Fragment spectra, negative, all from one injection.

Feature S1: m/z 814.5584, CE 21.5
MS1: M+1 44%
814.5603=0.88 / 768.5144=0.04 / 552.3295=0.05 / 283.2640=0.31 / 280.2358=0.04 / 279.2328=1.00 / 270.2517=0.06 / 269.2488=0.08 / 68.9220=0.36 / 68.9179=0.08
Tentative composition C42H82NNaO10P-. Another ion of the same compound would help confirm this. RT = 975 s.
Annotated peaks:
269.2488: C17H33O2-
279.2328: C18H31O2-
283.2640: C18H35O2-
814.5603: precursor

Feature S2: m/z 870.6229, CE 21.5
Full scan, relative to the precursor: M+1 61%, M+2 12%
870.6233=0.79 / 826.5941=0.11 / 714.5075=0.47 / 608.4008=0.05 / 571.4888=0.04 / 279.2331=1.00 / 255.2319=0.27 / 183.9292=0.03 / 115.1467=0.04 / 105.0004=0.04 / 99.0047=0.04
Tentatively the lipid PS 42:2 (C48H90NO10P, [M-H]-). RT = 974 s.
Annotated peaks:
255.2319: C16H31O2-
279.2331: C18H31O2-
714.5075: C39H73NO8P-
826.5941: C46H85NO9P- (loss of C2H4O)
870.6233: precursor

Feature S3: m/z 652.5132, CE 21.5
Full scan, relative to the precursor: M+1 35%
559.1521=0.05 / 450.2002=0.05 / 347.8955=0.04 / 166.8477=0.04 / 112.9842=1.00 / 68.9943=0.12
Likely inorganic or metal-containing ion. RT = 979 s

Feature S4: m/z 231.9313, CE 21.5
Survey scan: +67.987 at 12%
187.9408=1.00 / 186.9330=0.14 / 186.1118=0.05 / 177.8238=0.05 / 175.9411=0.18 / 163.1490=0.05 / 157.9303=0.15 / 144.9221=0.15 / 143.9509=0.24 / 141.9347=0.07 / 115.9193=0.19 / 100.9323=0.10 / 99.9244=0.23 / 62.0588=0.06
Likely inorganic or metal-containing ion. RT = 973 s

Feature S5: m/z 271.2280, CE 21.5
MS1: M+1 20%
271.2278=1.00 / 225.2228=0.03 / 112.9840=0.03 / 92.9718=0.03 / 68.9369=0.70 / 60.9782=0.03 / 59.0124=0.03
Tentative composition C16H31O3-. A better scan would help confirm this. RT = 977 s

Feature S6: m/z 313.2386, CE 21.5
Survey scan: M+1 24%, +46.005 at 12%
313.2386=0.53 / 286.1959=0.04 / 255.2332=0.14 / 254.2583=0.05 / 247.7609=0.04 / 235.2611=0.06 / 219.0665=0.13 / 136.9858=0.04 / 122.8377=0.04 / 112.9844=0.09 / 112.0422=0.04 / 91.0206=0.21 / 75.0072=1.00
C18H33O4-; most likely C18H34O4 as [M-H]-. No structure assigned. Some main peaks are unassigned, so the spectrum may be mixed. RT = 974 s

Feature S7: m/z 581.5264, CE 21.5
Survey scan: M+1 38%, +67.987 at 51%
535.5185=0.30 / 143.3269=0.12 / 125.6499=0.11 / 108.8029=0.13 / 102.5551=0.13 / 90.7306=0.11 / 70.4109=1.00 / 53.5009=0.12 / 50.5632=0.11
Tentative composition C35H69N2O4-. A better scan would help confirm this. Some main peaks are unassigned, so the spectrum may be mixed. RT = 977 s

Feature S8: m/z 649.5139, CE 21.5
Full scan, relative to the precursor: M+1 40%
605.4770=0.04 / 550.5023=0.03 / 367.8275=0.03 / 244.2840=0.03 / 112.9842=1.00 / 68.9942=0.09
Likely inorganic or metal-containing ion. RT = 979 s

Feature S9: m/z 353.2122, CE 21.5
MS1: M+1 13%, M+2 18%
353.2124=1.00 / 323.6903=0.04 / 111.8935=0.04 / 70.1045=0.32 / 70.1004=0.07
Tentative composition C23H29O3-. May be an in-source fragment. RT = 975 s

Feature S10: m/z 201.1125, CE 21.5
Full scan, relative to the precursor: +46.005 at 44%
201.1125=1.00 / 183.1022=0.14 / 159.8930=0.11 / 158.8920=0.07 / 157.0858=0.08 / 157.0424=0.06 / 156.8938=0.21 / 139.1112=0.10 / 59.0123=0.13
C10H17O4-; most likely C10H18O4 as [M-H]-. No structure assigned. RT = 977 s

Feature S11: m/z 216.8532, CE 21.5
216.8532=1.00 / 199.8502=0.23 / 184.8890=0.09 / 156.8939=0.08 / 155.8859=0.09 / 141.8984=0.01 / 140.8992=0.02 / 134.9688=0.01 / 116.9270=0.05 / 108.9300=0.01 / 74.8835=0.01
Likely inorganic or metal-containing ion. RT = 977 s

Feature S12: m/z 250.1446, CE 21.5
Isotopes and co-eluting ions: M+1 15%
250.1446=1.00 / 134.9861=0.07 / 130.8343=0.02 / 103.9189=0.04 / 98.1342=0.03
Likely inorganic or metal-containing ion. A better scan would help confirm this. RT = 974 s

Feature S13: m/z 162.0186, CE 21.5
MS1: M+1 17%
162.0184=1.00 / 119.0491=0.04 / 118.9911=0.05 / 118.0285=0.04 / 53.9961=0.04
Likely inorganic or metal-containing ion. A better scan would help confirm this. RT = 979 s

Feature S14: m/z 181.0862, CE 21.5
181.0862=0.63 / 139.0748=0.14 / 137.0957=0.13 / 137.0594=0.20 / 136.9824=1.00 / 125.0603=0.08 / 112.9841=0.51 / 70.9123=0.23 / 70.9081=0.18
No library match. Formula: undetermined. The spectrum may be mixed. RT = 981 s

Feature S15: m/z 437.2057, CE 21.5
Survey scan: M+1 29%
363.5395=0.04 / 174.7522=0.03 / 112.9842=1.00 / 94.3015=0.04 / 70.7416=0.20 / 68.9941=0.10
Tentative composition C23H30N2NaO5-. Another ion of the same compound would help confirm this. RT = 972 s

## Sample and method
Species: Solanum lycopersicum
Instrument: Thermo Q Exactive Plus Orbitrap
Treatment: control (no waterlogging)
Material: roots
Strain: Moneymaker
Extract: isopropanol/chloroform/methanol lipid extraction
Method: C30 reversed phase, negative mode
This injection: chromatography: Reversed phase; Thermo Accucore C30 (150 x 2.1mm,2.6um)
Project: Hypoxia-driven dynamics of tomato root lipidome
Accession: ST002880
